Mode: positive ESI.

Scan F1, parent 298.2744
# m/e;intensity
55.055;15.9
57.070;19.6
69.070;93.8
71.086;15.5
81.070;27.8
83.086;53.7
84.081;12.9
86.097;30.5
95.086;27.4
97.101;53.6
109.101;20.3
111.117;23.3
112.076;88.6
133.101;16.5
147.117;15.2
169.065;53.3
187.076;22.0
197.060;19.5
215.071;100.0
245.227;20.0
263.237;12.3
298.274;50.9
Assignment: Ion formula C18H36NO2+; adduct and structure open. (p = 0.91). tR 244 s.
Peak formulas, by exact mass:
55.055: C4H7+
57.070: C4H9+
69.070: C5H9+
71.086: C5H11+
81.070: C6H9+
83.086: C6H11+
84.081: C5H10N+
86.097: C5H12N+
95.086: C7H11+
97.101: C7H13+
109.101: C8H13+
111.117: C8H15+
112.076: C6H10NO+
133.101: C10H13+
147.117: C11H15+
245.227: C18H29+
263.237: C18H31O+
298.274: C18H36NO2+ (precursor)

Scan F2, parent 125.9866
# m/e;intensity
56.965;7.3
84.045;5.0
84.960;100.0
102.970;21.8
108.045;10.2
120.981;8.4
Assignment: Likely calcium adduct ion: CaC3H4NO2+. (p = 0.65). tR 244 s.

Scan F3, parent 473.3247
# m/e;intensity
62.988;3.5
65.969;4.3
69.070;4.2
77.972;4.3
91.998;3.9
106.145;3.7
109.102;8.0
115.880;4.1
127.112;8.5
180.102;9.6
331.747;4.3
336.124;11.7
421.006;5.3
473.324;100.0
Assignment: Ion formula C27H46NaO5+; adduct and structure open. Another ion of the same compound would help confirm this. tR 245 s.

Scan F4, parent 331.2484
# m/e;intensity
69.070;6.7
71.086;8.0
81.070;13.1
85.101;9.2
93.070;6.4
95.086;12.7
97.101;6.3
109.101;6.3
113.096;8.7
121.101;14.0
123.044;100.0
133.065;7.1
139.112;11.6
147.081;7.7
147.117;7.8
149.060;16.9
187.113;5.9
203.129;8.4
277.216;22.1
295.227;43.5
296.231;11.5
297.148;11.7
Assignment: Tentatively the lipid FA 18:1;O3 (C18H34O5, [M+H]+). (p = 0.52). tR 245 s.
Peak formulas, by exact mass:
69.070: C5H9+
71.086: C5H11+
81.070: C6H9+
85.101: C6H13+
93.070: C7H9+
95.086: C7H11+
97.101: C7H13+
109.101: C8H13+
113.096: C7H13O+
121.101: C9H13+
123.044: C7H7O2+
133.065: C9H9O+
139.112: C9H15O+
147.081: C10H11O+
147.117: C11H15+
149.060: C9H9O2+
203.129: C10H19O4+
277.216: C18H29O2+
295.227: C18H31O3+

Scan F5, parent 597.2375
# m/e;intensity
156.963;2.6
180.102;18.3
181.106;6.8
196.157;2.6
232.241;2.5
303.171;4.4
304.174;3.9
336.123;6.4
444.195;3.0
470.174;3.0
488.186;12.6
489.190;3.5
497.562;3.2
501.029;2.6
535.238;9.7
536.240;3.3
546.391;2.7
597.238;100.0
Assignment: Tentatively para-Hydroxyatorvastatin, CC(C)c1c(C(=O)Nc2ccc(O)cc2)c(-c2ccccc2)c(-c2ccc(F)cc2)n1CCC(O)CC(O)CC(=O)O or a related isomer (C33H35FN2O6, [M+Na]+). (p = 0.51). tR 248 s.
Peak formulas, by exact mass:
180.102: C10H14NO2+
535.238: C32H33FN2NaO3+
597.238: C33H35FN2NaO6+ (precursor)
Chance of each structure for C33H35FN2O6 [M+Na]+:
30% ortho-Hydroxyatorvastatin, CC(C)c1c(C(=O)Nc2ccccc2O)c(-c2ccccc2)c(-c2ccc(F)cc2)n1CCC(O)CC(O)CC(=O)O
8% para-Hydroxyatorvastatin, CC(C)c1c(C(=O)Nc2ccc(O)cc2)c(-c2ccccc2)c(-c2ccc(F)cc2)n1CCC(O)CC(O)CC(=O)O
62% something else

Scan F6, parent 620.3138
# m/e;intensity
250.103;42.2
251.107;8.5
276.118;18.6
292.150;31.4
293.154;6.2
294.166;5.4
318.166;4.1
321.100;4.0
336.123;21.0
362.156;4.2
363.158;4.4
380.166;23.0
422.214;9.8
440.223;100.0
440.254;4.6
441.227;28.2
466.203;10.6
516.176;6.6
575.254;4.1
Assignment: Tentatively CCOc1ccc(NC(=O)c2c(-c3ccccc3)c(-c3ccc(F)cc3)n(CCC(O)CC(O)CC(=O)O)c2C(C)C)cc1 or a related isomer (C35H39FN2O6, [M+NH4]+). Likely class: Pyrroles. (p = 0.52). tR 249 s.
Peak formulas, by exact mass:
250.103: C17H13FN+
276.118: C19H15FN+
336.123: C20H18NO4+
362.156: C23H21FNO2+
440.254: C25H34N3O4+
466.203: C27H29FNO5+
575.254: C33H36FN2O6+
Chance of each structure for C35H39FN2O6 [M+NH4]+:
29% CC(C)c1c(C(=O)Nc2ccc(CCO)cc2)c(-c2ccccc2)c(-c2ccc(F)cc2)n1CCC(O)CC(O)CC(=O)O
22% CCOc1ccc(NC(=O)c2c(-c3ccccc3)c(-c3ccc(F)cc3)n(CCC(O)CC(O)CC(=O)O)c2C(C)C)cc1
10% CC(C)c1c(C(=O)Nc2ccc(C(C)O)cc2)c(-c2ccccc2)c(-c2ccc(F)cc2)n1CCC(O)CC(O)CC(=O)O
39% something else

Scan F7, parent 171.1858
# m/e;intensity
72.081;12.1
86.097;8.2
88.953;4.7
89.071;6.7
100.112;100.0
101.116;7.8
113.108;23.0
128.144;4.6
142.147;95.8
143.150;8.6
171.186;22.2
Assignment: C10H23N2+; most likely C10H22N2 as [M+H]+. No structure assigned. (p = 0.89). tR 250 s.
Peak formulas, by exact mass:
72.081: C4H10N+
86.097: C5H12N+
100.112: C6H14N+
113.108: C6H13N2+
128.144: C8H18N+
171.186: C10H23N2+ (precursor)
Chance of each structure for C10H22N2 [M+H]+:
17% N,N,N',N'-tetraethylethene-1,2-diamine, CCN(C=CN(CC)CC)CC
83% something else

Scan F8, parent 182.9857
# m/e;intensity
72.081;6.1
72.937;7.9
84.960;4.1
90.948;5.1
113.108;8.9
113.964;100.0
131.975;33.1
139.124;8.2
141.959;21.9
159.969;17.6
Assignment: Reads as inorganic or metal-containing ion. (p = 0.80). tR 250 s.

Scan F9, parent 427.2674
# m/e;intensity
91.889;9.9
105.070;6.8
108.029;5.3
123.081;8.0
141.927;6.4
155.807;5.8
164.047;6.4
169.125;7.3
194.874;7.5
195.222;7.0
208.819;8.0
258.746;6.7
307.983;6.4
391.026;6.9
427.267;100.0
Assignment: Ion formula C21H40NaO7+; adduct and structure open. Another ion of the same compound would help confirm this. tR 251 s.

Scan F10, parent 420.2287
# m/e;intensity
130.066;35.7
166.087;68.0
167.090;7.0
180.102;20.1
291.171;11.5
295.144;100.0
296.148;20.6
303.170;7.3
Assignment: Ion formula probably C25H30N3O3+. (p = 0.61). tR 251 s.
Peak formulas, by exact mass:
130.066: C9H8N+
166.087: C9H12NO2+
180.102: C10H14NO2+
291.171: C16H23N2O3+
295.144: C18H19N2O2+
303.170: C17H23N2O3+

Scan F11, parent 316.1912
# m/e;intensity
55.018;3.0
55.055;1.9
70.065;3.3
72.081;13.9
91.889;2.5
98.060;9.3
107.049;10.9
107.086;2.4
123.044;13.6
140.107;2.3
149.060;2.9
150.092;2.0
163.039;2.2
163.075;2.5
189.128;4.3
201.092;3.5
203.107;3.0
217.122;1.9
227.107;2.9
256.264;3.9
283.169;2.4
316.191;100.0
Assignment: C19H26NO3+; most likely C19H25NO3 as [M+H]+. No structure assigned. (p = 0.74). tR 252 s.
Peak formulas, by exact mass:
55.018: C3H3O+
55.055: C4H7+
70.065: C4H8N+
72.081: C4H10N+
98.060: C5H8NO+
107.049: C7H7O+
107.086: C8H11+
123.044: C7H7O2+
140.107: C8H14NO+
149.060: C9H9O2+
150.092: C9H12NO+
163.039: C9H7O3+
163.075: C10H11O2+
189.128: C13H17O+
201.092: C13H13O2+
203.107: C13H15O2+
217.122: C14H17O2+
227.107: C15H15O2+
316.191: C19H26NO3+ (precursor)

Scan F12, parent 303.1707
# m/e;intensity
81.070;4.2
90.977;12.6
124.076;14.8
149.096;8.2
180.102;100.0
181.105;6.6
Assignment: Ion formula probably C17H23N2O3+. (p = 0.53). tR 252 s.
Peak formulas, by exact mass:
81.070: C6H9+
124.076: C7H10NO+
149.096: C10H13O+
180.102: C10H14NO2+

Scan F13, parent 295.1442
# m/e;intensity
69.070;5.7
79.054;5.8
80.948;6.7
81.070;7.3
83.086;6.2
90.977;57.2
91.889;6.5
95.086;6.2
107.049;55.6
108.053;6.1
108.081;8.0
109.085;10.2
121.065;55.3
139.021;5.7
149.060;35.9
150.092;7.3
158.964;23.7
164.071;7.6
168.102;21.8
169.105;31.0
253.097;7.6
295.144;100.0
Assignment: Mass differences fit C3H6 to 253.097. Low-mass fragments fit 150.092 C9H12NO+, 121.065 C8H9O+, 108.081 C7H10N+, 107.049 C7H7O+, 95.086 C7H11+, 83.086 C6H11+, 81.070 C6H9+, 79.054 C6H7+, 69.070 C5H9+. Formula: undetermined. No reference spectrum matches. tR 253 s.

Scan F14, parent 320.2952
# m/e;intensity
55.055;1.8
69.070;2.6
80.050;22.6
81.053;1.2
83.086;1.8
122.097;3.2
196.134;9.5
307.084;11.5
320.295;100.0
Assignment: Tentatively 16-pyridin-1-ium-1-ylhexadecan-1-ol, OCCCCCCCCCCCCCCCC[n+]1ccccc1 or a related isomer (C21H38NO, [M]+). Likely class: Pyridines and derivatives. (p = 0.51). tR 253 s.
Peak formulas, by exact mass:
55.055: C4H7+
69.070: C5H9+
80.050: C5H6N+
83.086: C6H11+
122.097: C8H12N+
320.295: C21H38NO+ (precursor)
Chance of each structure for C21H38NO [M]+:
51% 16-pyridin-1-ium-1-ylhexadecan-1-ol, OCCCCCCCCCCCCCCCC[n+]1ccccc1
49% something else

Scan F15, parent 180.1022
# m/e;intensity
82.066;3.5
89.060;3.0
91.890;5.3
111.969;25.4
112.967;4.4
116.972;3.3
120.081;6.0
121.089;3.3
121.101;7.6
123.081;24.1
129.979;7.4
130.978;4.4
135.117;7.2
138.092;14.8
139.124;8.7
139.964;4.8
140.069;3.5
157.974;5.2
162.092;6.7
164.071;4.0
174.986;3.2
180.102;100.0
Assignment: Ion formula C10H14NO2+; adduct and structure open. tR 254 s.

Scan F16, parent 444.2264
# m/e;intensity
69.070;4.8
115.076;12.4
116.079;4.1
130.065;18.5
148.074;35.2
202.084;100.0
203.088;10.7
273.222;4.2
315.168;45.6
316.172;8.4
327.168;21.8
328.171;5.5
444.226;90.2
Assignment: Ion formula probably C25H31N3NaO3+. A better scan would help confirm this. (p = 0.86). tR 255 s.
Peak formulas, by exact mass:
69.070: C5H9+
115.076: C6H11O2+
130.065: C9H8N+
148.074: C7H11NNaO+
202.084: C10H13NNaO2+
273.222: C19H29O+
315.168: C16H24N2NaO3+
327.168: C17H24N2NaO3+
444.226: C25H31N3NaO3+ (precursor)

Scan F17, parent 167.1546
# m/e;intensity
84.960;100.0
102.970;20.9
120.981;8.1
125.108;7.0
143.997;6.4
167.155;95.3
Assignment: Ion formula probably C10H19N2+. The call may need more than this one scan. Much of the strong signal is not assigned to this ion. tR 255 s.

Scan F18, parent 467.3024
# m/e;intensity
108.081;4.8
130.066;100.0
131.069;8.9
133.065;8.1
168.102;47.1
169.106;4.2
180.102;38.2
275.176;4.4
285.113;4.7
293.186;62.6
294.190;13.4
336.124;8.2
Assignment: Low-mass fragments fit 130.066 C9H8N+. Candidate ion formulas, none certain: C27H39N4O3+, score 0.39. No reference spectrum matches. tR 256 s.

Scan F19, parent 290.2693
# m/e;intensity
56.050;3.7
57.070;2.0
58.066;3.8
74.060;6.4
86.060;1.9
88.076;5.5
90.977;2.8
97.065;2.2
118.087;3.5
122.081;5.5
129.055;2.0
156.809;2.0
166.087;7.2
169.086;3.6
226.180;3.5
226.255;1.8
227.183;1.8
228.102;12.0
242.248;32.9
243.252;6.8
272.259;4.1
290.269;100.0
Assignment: Ion formula probably C16H36NO3+. (p = 0.82). tR 256 s.
Peak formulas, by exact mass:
56.050: C3H6N+
57.070: C4H9+
58.066: C3H8N+
74.060: C3H8NO+
86.060: C4H8NO+
88.076: C4H10NO+
97.065: C6H9O+
118.087: C5H12NO2+
122.081: C4H12NO3+
242.248: C15H32NO+
272.259: C16H34NO2+
290.269: C16H36NO3+ (precursor)

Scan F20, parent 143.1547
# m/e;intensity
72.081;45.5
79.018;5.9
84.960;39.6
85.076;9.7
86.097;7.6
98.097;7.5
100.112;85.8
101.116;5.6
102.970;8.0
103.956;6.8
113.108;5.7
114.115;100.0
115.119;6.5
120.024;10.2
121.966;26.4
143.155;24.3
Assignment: C8H19N2+; most likely C8H18N2 as [M+H]+. No structure assigned. (p = 0.74). tR 257 s.
Peak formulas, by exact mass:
72.081: C4H10N+
85.076: C4H9N2+
86.097: C5H12N+
98.097: C6H12N+
100.112: C6H14N+
113.108: C6H13N2+
143.155: C8H19N2+ (precursor)

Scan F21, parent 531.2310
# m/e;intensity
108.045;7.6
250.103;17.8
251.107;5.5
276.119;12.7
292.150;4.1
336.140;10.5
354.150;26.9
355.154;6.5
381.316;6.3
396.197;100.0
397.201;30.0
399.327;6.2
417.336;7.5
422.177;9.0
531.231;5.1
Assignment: Ion formula probably C31H32FN2O5+. (p = 0.58). tR 257 s.
Peak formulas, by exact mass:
108.045: C6H6NO+
250.103: C17H13FN+
276.119: C19H15FN+
292.150: C20H19FN+
531.231: C31H32FN2O5+ (precursor)

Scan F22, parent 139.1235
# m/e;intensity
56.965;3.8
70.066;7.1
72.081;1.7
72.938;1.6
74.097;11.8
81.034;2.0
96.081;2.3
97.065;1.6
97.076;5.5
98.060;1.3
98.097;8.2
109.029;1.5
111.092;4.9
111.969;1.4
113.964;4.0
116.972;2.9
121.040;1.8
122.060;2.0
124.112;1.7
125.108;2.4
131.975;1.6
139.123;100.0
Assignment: Ion formula probably C8H15N2+. The call may need more than this one scan. (p = 0.73). tR 259 s.
Peak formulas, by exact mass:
70.066: C4H8N+
72.081: C4H10N+
74.097: C4H12N+
96.081: C6H10N+
97.076: C5H9N2+
98.097: C6H12N+
111.092: C6H11N2+
125.108: C7H13N2+
139.123: C8H15N2+ (precursor)

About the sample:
Organism or sample type: Homo sapiens
Acquired on: Q Exactive
Preparation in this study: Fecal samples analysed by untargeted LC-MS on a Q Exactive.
Material: feces
Clinical group: inflammatory bowel disease
Study: IBD Stool Samples Metabolomics
Keywords: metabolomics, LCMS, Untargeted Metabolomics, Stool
